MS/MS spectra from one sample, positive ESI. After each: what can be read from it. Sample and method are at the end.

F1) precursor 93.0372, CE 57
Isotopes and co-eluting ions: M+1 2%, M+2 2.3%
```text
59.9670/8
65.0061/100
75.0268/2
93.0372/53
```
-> [M+H]+ of C3H8OS; best candidate, uncertain: 1-methylsulfinylethane, CCS(C)=O. Elutes at 0.5 min.
Annotated peaks: 65.0061 CH5OS+ | 93.0372 precursor
Possible structures for C3H8OS [M+H]+ (probability): 1-methylsulfinylethane, CCS(C)=O, p=51% | not listed, p=49%

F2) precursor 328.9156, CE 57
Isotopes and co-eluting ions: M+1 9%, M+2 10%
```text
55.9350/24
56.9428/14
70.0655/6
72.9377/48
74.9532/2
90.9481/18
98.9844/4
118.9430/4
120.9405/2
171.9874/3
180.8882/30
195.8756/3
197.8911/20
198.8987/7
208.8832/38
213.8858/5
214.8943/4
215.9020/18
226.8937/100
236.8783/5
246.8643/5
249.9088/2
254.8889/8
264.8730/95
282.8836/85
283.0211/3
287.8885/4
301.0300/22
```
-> Likely inorganic or metal-containing ion. Elutes at 0.4 min.

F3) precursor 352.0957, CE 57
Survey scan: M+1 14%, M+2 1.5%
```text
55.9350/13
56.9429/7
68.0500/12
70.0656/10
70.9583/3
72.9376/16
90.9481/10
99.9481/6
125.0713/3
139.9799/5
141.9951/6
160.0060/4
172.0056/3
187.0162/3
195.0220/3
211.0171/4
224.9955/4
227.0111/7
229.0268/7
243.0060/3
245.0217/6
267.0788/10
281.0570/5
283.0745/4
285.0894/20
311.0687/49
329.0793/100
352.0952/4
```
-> Likely iron adduct ion: FeC14H22N3O4+. Elutes at 0.4 min.

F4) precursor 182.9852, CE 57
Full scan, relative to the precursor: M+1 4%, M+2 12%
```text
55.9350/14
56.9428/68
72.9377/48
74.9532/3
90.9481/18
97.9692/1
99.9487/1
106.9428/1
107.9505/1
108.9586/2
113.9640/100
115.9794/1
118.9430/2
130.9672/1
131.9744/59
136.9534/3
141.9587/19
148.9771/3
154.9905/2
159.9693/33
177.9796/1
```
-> Likely inorganic or metal-containing ion. Elutes at 0.4 min.

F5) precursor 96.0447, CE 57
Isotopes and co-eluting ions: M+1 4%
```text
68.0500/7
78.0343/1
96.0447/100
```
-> [M+H]+ of C5H5NO; best candidate, uncertain: 3-hydroxypyridine, Oc1cccnc1. Elutes at 0.5 min.
Annotated peaks: 68.0500 C4H6N+ | 78.0343 C5H4N+ | 96.0447 precursor
Possible structures for C5H5NO [M+H]+ (probability): 3-hydroxypyridine, Oc1cccnc1, p=52% | 4-Pyridinol, O=c1cc[nH]cc1, p=10% | not listed, p=38%

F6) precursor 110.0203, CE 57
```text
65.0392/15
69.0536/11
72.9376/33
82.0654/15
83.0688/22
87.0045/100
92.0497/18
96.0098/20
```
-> Likely magnesium adduct ion: MgC2H4N3O+. A better scan would help confirm this. Elutes at 0.4 min.

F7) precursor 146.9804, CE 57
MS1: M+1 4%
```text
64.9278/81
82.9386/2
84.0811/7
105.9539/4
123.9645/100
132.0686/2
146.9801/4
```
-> Likely inorganic or metal-containing ion. Elutes at 0.5 min.

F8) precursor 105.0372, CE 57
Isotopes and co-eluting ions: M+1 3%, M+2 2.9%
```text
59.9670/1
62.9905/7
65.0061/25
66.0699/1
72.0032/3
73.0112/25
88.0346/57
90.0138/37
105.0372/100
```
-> C4H9OS+; most likely C4H8OS as [M+H]+. No structure assigned. Elutes at 0.4 min.
Annotated peaks: 62.9905 CH3OS+ | 65.0061 CH5OS+ | 73.0112 C3H5S+ | 105.0372 precursor

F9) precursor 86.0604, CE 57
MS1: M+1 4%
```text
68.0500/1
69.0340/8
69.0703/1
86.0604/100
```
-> [M+H]+ of C4H7NO; a weak lead is 2-Pyrrolidinone, OC1=NCCC1 or something close to it. Elutes at 0.5 min.
Annotated peaks: 68.0500 C4H6N+ | 69.0340 C4H5O+ | 86.0604 precursor
Possible structures (probability): 2-Pyrrolidinone, OC1=NCCC1 as [M+H]+, p=44% | gamma-Aminobutyric acid, NCCCC(=O)O as [M+H-H2O]+, p=5% | not listed, p=51%

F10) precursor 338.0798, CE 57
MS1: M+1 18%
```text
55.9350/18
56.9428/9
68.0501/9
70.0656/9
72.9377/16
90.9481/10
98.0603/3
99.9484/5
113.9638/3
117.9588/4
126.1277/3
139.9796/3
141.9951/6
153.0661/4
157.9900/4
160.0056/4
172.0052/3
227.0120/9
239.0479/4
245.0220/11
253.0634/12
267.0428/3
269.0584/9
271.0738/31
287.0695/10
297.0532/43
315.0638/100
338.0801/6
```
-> Likely iron adduct ion: FeC13H20N3O4+. Elutes at 0.5 min.

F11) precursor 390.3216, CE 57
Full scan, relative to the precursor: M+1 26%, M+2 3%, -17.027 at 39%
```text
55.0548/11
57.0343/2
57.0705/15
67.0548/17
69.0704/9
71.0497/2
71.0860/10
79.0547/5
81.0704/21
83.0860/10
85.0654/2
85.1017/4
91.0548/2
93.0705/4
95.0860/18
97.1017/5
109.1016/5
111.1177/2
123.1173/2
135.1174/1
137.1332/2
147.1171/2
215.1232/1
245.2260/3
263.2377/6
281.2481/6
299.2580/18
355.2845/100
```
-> Tentatively the lipid MG 18:1;O (C21H40O5, [M+NH4]+). Elutes at 0.4 min.
Annotated peaks: 55.0548 C4H7+ | 57.0705 C4H9+ | 67.0548 C5H7+ | 69.0704 C5H9+ | 71.0860 C5H11+ | 79.0547 C6H7+ | 81.0704 C6H9+ | 83.0860 C6H11+ | 95.0860 C7H11+ | 97.1017 C7H13+ | 109.1016 C8H13+ | 263.2377 C18H31O+ | 281.2481 C18H33O2+ | 299.2580 C18H35O3+ | 355.2845 C21H39O4+

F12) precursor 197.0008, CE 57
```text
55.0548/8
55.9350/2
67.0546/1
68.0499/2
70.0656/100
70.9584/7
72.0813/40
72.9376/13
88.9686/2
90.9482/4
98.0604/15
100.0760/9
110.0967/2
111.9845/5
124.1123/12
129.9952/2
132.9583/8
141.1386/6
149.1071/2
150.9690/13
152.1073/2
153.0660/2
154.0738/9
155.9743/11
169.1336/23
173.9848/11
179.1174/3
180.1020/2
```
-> No annotation. The spectrum may be mixed. Elutes at 0.5 min.

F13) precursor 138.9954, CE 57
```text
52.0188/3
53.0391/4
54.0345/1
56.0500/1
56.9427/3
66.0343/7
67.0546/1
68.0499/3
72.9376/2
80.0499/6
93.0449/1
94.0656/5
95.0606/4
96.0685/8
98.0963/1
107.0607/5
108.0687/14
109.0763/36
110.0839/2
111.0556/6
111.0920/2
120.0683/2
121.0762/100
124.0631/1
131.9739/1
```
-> Unknown. The spectrum may be mixed. Elutes at 0.5 min.

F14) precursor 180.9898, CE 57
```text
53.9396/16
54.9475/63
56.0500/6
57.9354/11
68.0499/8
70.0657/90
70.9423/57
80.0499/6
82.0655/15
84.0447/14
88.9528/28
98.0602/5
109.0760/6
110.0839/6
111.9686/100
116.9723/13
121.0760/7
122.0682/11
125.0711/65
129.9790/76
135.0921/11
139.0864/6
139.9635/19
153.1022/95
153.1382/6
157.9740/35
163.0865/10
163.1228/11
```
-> Likely inorganic or metal-containing ion. A better scan would help confirm this. The spectrum may be mixed. Elutes at 0.5 min.

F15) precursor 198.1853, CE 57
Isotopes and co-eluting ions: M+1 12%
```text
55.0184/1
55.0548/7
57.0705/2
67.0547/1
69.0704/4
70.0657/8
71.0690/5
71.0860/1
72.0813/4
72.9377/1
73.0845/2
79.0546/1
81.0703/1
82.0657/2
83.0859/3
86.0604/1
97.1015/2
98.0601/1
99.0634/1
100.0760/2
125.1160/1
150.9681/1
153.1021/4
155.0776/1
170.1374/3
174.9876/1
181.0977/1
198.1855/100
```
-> [M+H]+ of C12H23NO; best candidate, uncertain: Azacyclotridecan-2-one, O=C1CCCCCCCCCCCN1. Elutes at 0.5 min.
Annotated peaks: 55.0184 C3H3O+ | 55.0548 C4H7+ | 57.0705 C4H9+ | 67.0547 C5H7+ | 69.0704 C5H9+ | 70.0657 C4H8N+ | 71.0860 C5H11+ | 72.0813 C4H10N+ | 79.0546 C6H7+ | 81.0703 C6H9+ | 82.0657 C5H8N+ | 83.0859 C6H11+ | 86.0604 C4H8NO+ | 97.1015 C7H13+ | 98.0601 C5H8NO+ | 100.0760 C5H10NO+ | 198.1855 precursor
Possible structures (probability): Azacyclotridecan-2-one, O=C1CCCCCCCCCCCN1 as [M+H]+, p=59% | 5-aminododecanoic acid, CCCCCCCC(N)CCCC(=O)O as [M+H-H2O]+, p=3% | not listed, p=38%

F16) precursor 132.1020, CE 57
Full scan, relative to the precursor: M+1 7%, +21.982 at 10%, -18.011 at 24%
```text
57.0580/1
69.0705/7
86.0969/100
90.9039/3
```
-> C6H14NO2+; most likely C6H13NO2 as [M+H]+. No structure assigned. Likely class: Carboxylic acids and derivatives. Elutes at 0.4 min.
Annotated peaks: 69.0705 C5H9+ | 86.0969 C5H12N+
Possible structures for C6H13NO2 [M+H]+ (probability): Leucine, CC(C)CC(N)C(=O)O, p=27% | Norleucine, CCCCC(N)C(=O)O, p=4% | Isoleucine, CCC(C)C(N)C(=O)O, p=3% | not listed, p=66%

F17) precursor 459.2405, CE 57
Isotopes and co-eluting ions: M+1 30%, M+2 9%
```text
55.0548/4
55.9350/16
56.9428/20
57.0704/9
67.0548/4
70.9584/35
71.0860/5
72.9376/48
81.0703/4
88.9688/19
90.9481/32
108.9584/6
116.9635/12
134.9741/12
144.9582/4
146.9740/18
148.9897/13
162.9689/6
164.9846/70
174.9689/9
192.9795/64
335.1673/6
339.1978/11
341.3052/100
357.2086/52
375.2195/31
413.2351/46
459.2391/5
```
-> Precursor loses CH2O2 to 413.2351. Small ions: 71.0860 C5H11+, 57.0704 C4H9+. Elutes at 0.4 min.

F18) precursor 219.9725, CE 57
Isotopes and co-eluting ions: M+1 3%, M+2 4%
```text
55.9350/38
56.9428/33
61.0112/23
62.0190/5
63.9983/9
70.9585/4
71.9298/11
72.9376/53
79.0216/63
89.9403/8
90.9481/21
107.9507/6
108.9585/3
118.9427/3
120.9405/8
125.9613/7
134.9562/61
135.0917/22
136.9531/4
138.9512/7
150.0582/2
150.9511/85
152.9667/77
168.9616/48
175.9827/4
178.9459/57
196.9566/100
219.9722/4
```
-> Likely inorganic or metal-containing ion. Elutes at 0.5 min.

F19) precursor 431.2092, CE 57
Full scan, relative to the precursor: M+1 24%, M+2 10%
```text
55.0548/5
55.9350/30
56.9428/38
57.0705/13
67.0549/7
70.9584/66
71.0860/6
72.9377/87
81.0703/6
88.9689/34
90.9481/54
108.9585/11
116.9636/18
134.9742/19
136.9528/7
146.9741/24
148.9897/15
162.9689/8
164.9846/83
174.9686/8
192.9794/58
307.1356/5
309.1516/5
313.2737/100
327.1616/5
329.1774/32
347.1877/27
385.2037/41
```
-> Precursor loses CH2O2 to 385.2037. Small ions: 81.0703 C6H9+, 71.0860 C5H11+, 67.0549 C5H7+, 57.0705 C4H9+. Elutes at 0.4 min.

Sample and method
Acquired on: Thermo Q Exactive HF hybrid Orbitrap
Preparation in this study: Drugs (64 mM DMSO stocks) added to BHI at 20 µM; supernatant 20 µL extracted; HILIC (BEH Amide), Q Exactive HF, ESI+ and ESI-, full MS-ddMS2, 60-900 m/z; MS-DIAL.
Material: bacterial growth medium
Dose: 20 µM
Run type: medium control
Medium: Brain Heart Infusion
Treatment: Sumatriptansuccinate
Title: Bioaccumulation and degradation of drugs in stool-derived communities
